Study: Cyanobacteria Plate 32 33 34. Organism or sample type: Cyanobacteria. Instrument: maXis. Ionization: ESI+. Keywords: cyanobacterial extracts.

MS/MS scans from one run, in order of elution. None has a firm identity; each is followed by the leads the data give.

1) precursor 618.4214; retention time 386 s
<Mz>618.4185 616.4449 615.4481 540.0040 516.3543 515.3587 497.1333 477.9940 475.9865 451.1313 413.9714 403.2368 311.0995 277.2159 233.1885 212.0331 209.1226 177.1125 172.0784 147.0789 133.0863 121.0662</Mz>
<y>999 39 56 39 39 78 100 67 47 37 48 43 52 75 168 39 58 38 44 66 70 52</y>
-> Best ion formula, uncertain: C32H60NO10+. A better scan would help confirm this.

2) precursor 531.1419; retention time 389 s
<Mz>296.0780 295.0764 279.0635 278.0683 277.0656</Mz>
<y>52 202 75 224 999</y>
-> [2M+Na]+ of C16H14OS, probably 2-Isopropylthioxanthone, CC(C)c1ccc2sc3ccccc3c(=O)c2c1. Class: Benzothiophenes. This ion alone may not settle the call. Confidence 0.75.

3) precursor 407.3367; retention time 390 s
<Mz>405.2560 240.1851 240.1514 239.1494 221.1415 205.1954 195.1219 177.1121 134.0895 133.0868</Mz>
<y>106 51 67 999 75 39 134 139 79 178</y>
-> [M+H]+ of C22H46O6; a weak lead is Laureth-5, CCCCCCCCCCCCOCCOCCOCCOCCOCCO or something close to it. Class: Organooxygen compounds. Confidence 0.57.
Peak assignments: 195.1219 C8H19O5+ | 239.1494 C10H23O6+
Candidates for C22H46O6 [M+H]+, with the chance of each: 23% Laureth-5, CCCCCCCCCCCCOCCOCCOCCOCCOCCO | 22% CCCCCCCCCCC(C)OCCOCCOCCOCCOCCO | 55% not listed

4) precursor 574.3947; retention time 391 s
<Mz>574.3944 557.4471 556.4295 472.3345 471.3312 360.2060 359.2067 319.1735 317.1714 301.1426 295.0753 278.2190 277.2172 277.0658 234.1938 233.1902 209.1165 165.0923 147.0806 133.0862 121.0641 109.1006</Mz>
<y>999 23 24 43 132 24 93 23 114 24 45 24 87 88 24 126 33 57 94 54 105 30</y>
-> Fragments with one fitting formula: 133.0862 C6H13O3+, 109.1006 C8H13+. Often a marker: 133.0862 (polyethylene glycol unit); isomers are possible. No formula scored well. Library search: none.

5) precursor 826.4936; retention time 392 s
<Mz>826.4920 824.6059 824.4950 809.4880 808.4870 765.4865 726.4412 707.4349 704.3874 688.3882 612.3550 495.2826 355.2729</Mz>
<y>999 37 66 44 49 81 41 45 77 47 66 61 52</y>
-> Likely formula C42H69N5O10 ([M+Na]+, ion C42H69N5NaO10+). This ion alone may not settle the call. Confidence 0.81.
Peak assignments: 808.4870 C42H67N5NaO9+ | 809.4880 C42H68N5NaO9+• | 826.4920 precursor

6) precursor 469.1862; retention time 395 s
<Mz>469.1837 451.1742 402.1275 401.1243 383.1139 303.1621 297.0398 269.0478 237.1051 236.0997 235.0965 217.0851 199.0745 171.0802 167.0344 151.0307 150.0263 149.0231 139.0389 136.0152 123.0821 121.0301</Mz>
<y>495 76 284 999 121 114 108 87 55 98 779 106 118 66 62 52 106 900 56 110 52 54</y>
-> Best ion formula, uncertain: C26H29O8+. Confidence 0.76.
Peak assignments: 136.0152 C7H4O3+• | 139.0389 C7H7O3+ | 149.0231 C8H5O3+ | 167.0344 C8H7O4+ | 171.0802 C12H11O+ | 199.0745 C13H11O2+ | 217.0851 C13H13O3+ | 235.0965 C13H15O4+ | 297.0398 C16H9O6+ | 383.1139 C21H19O7+ | 401.1243 C21H21O8+ | 451.1742 C26H27O7+ | 469.1837 precursor

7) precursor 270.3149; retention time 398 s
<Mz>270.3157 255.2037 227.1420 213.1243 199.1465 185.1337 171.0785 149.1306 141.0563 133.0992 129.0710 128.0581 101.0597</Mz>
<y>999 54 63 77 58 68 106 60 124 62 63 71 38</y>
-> Best ion formula, uncertain: C18H40N+. A better scan would help confirm this.

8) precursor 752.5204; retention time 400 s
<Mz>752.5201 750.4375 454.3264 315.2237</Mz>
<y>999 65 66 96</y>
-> Probably PC 32:2, C40H76NO8P, as [M+Na]+.

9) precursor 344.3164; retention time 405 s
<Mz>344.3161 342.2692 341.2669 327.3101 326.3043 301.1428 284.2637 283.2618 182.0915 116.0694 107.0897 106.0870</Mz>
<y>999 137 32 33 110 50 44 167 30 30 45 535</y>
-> [M+H]+ of C20H41NO3; a weak lead is N,N-bis(2-hydroxyethyl)hexadecanamide, CCCCCCCCCCCCCCCC(=O)N(CCO)CCO or something close to it. A better scan would help confirm this. Confidence 0.66.
Peak assignments: 106.0870 C4H12NO2+ | 283.2618 C18H35O2+ | 326.3043 C20H40NO2+ | 344.3161 precursor
Candidates for C20H41NO3 [M+H]+, with the chance of each: 66% N,N-bis(2-hydroxyethyl)hexadecanamide, CCCCCCCCCCCCCCCC(=O)N(CCO)CCO | 34% not listed

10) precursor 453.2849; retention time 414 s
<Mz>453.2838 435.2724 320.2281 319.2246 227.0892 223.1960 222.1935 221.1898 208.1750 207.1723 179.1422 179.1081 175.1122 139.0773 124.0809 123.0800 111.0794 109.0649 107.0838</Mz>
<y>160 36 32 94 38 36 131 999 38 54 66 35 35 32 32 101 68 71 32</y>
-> Best ion formula, uncertain: C25H41O7+. Confidence 0.51.
Peak assignments: 109.0649 C7H9O+ | 111.0794 C7H11O+ | 123.0800 C8H11O+ | 179.1422 C12H19O+ | 221.1898 C15H25O+ | 319.2246 C20H31O3+ | 453.2838 precursor

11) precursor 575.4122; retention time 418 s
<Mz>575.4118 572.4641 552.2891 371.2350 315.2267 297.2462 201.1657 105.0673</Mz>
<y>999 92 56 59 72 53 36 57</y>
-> Best ion formula, uncertain: C29H60NaO9+. This ion alone may not settle the call.

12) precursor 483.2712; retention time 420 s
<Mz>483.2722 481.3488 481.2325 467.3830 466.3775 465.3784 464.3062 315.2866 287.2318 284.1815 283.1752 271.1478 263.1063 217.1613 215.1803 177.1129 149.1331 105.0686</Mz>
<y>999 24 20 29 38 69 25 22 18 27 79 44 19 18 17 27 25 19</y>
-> Best ion formula, uncertain: C27H40NaO6+. This ion alone may not settle the call.

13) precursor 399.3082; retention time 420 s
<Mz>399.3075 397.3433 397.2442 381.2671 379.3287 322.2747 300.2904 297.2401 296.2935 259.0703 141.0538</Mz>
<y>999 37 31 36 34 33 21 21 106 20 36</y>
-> The ion is C21H44NaO5+. This ion alone may not settle the call.

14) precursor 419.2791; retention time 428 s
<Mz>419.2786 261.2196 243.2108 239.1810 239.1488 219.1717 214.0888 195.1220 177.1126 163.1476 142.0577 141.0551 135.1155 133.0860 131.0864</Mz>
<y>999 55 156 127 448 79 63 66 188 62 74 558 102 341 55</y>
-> Best ion formula, uncertain: C25H39O5+. Confidence 0.64.
Peak assignments: 131.0864 C10H11+ | 141.0551 C7H9O3+ | 163.1476 C12H19+ | 195.1220 C8H19O5+ | 243.2108 C18H27+ | 261.2196 C18H29O+ | 419.2786 precursor

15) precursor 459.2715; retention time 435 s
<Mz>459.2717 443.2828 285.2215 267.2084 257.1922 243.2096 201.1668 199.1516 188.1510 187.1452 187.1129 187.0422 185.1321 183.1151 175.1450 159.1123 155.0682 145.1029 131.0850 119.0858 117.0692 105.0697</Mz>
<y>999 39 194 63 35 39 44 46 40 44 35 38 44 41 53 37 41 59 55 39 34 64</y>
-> Likely formula C25H40O6 ([M+Na]+, ion C25H40NaO6+). This ion alone may not settle the call. Confidence 0.89.
Peak assignments: 105.0697 C8H9+ | 117.0692 C9H9+ | 119.0858 C9H11+ | 131.0850 C10H11+ | 155.0682 C6H12NaO3+ | 185.1321 C14H17+ | 187.1129 C13H15O+ | 285.2215 C20H29O+ | 459.2717 precursor

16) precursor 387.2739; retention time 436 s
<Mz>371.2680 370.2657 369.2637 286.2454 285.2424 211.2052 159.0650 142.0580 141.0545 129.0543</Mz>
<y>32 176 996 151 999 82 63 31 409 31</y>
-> Best ion formula, uncertain: C21H39O6+.
Peak assignments: 141.0545 C7H9O3+ | 159.0650 C7H11O4+ | 211.2052 C14H27O+ | 285.2424 C17H33O3+ | 369.2637 C21H37O5+

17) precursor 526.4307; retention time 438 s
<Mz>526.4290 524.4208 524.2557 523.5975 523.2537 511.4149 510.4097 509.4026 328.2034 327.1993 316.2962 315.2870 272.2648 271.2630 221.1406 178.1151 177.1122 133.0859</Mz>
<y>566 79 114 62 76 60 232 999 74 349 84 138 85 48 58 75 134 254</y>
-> Likely formula C27H56O8 ([M+NH4]+, ion C27H60NO8+). Class: Organooxygen compounds. Confidence 0.88.
Peak assignments: 271.2630 C17H35O2+ | 327.1993 C14H31O8+ | 509.4026 C27H57O8+ | 526.4290 precursor
Candidates for C27H56O8 [M+NH4]+, with the chance of each: 11% CCCCCCCCCCCCCOCCOCCOCCOCCOCCOCCOCCO | 11% CC(C)CCCCCCCCCCOCCOCCOCCOCCOCCOCCOCCO | 78% not listed

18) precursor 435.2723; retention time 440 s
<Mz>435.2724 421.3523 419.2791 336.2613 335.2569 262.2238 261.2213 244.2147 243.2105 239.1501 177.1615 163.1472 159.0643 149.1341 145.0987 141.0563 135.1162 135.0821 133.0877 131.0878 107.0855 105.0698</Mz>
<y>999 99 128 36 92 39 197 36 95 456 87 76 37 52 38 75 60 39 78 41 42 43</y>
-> Fragments with one fitting formula: 135.1162 C10H15+, 107.0855 C8H11+, 105.0698 C8H9+. No formula scored well. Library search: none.

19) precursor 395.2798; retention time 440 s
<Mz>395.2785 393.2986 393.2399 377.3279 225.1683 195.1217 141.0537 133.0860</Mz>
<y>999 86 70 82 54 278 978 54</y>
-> Best ion formula, uncertain: C23H39O5+. Confidence 0.65.
Peak assignments: 141.0537 C7H9O3+ | 195.1217 C8H19O5+ | 395.2785 precursor

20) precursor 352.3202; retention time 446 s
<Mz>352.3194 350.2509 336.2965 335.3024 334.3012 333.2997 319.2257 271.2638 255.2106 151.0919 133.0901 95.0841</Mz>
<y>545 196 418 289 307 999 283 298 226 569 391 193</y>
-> The ion is C22H42NO2+. A better scan would help confirm this.

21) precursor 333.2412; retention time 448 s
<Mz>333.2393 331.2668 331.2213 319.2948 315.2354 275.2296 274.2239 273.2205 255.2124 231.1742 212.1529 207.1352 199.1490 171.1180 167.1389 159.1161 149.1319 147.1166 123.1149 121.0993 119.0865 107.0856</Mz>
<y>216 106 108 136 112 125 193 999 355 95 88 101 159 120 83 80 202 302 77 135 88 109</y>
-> Best ion formula, uncertain: C21H33O3+. Confidence 0.81.
Peak assignments: 107.0856 C8H11+ | 119.0865 C9H11+ | 147.1166 C11H15+ | 149.1319 C11H17+ | 159.1161 C12H15+ | 199.1490 C15H19+ | 231.1742 C16H23O+ | 273.2205 C19H29O+ | 333.2393 precursor

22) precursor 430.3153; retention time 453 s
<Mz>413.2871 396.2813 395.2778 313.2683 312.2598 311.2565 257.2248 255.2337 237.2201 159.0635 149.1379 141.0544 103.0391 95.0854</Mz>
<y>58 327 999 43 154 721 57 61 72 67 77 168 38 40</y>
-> Neutral losses: H2O + NH3 to 395.2778. No formula scored well. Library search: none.
